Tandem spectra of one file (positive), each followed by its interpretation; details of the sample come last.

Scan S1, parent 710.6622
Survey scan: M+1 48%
* 692.654(100) <C44H86NO4+ (loss of H2O)>
* 693.664(57)
* 710.668(28) <precursor>
* 262.252(28) <C18H32N+>
* 280.255(14)
* 412.416(11) <C26H54NO2+>
* 674.649(11) <C44H84NO3+ (loss of 2 H2O)>
* 280.277(10)
* 263.240(10) <C18H31O+>
* 263.258(9)
* 597.460(7)
* 281.251(6)
* 676.658(6)
* 656.627(6)
* 595.468(5)
* 119.086(5) <C9H11+>
* 133.104(4)
* 675.633(4) <C44H83O4+ (loss of H2O + NH3)>
Annotation: A weak lead: Cer 44:1;O4, C44H87NO5, [M+H]+. This scan alone may not settle the call. Retention time: 6.2 min. Collision energy 20.

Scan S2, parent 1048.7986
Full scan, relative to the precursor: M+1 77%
* 415.266(100)
* 337.274(50) <C21H37O3+>
* 239.238(45) <C16H31O+>
* 415.281(37) <C26H39O4+>
* 239.227(33)
* 439.279(24)
* 439.258(24)
* 575.494(23)
* 257.246(22) <C16H33O2+>
* 416.276(22)
* 440.273(19)
* 313.269(19)
* 263.239(15) <C18H31O+>
* 347.264(12)
* 335.242(12) <C17H35O6+>
* 617.518(11) <C39H69O5+>
* 338.270(11) <C20H36NO3+>
* 776.525(10) <C44H74NO10+>
Annotation: Best ion formula, uncertain: C61H110NO12+. This scan alone may not settle the call. Retention time: 6.2 min. Collision energy 20.

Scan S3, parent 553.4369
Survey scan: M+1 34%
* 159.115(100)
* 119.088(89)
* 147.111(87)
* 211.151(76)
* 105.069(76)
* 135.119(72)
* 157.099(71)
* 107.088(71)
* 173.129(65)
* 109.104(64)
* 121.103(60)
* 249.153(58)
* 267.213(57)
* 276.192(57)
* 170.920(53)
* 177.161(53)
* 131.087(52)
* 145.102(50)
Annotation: Best ion formula, uncertain: C40H57O+. This scan alone may not settle the call. Some main peaks are unassigned, so the spectrum may be mixed. Retention time: 6.2 min. Collision energy 20.

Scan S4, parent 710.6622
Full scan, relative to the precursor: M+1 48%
* 692.658(100) <C44H86NO4+ (loss of H2O)>
* 280.263(38) <C18H34NO+>
* 692.624(35)
* 693.672(34)
* 693.638(31) <C44H85O5+ (loss of NH3)>
* 298.276(28) <C18H36NO2+>
* 262.247(27)
* 497.436(24)
* 549.212(22)
* 597.470(19)
* 674.651(18) <C44H84NO3+ (loss of 2 H2O)>
* 597.499(17)
* 412.408(17)
* 263.246(15)
* 674.625(15)
* 263.263(12)
* 436.409(10)
* 250.238(10)
Annotation: Best ion formula, uncertain: C44H88NO5+. Class: Sphingolipids. Retention time: 6.2 min. Collision energy 20.

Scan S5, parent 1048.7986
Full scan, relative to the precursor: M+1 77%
* 415.270(100) <C22H39O7+>
* 439.268(43) <C24H39O7+>
* 239.235(38) <C16H31O+>
* 313.274(36) <C19H37O3+>
* 439.285(32) <C28H39O4+>
* 575.503(27)
* 183.176(26) <C12H23O+>
* 337.265(25)
* 416.266(22) <C21H38NO7+>
* 415.232(18) <C21H35O8+>
* 263.239(15) <C18H31O+>
* 439.246(15)
* 617.497(14) <C35H69O8+>
* 337.288(13) <C25H37+>
* 348.245(12)
* 397.254(12) <C29H33O+>
* 403.248(10) <C24H35O5+>
* 576.513(10)
Annotation: The ion is C61H110NO12+. This scan alone may not settle the call. Retention time: 6.2 min. Collision energy 20.

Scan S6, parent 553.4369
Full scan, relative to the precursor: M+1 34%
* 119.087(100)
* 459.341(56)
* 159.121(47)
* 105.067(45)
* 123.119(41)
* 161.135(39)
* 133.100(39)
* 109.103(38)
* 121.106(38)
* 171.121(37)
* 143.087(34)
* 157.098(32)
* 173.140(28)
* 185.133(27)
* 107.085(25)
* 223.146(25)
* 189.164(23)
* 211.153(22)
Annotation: Best ion formula, uncertain: C40H57O+. This scan alone may not settle the call. Some main peaks are unassigned, so the spectrum may be mixed. Retention time: 6.3 min. Collision energy 20.

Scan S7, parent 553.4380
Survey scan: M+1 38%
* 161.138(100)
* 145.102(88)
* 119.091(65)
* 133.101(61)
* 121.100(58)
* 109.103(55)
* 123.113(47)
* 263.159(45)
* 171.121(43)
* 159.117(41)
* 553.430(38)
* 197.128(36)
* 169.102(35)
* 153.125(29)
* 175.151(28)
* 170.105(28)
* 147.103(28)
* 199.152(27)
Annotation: Best ion formula, uncertain: C40H57O+. This scan alone may not settle the call. Some main peaks are unassigned, so the spectrum may be mixed. Retention time: 6.3 min. Collision energy 20.

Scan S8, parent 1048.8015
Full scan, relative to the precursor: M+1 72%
* 415.270(100) <C22H39O7+>
* 415.250(39)
* 337.276(38) <C21H37O3+>
* 239.236(37) <C16H31O+>
* 131.083(36)
* 263.240(29)
* 416.268(28) <C21H38NO7+>
* 439.274(27)
* 385.247(25)
* 313.260(24)
* 523.143(23)
* 439.252(23)
* 575.507(20)
* 245.224(19)
* 123.114(19)
* 403.247(17) <C24H35O5+>
* 617.513(14) <C39H69O5+>
* 240.238(13)
Annotation: The ion is C61H110NO12+. This scan alone may not settle the call. Retention time: 6.3 min. Collision energy 20.

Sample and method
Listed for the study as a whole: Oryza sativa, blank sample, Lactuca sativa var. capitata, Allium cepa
Instrument: Waters Xevo G2 Q-Tof
Sample: organism: Lactuca sativa var. crispa; tissue: leaf, stem; growth med: soil (promix and vermiculite)
Title: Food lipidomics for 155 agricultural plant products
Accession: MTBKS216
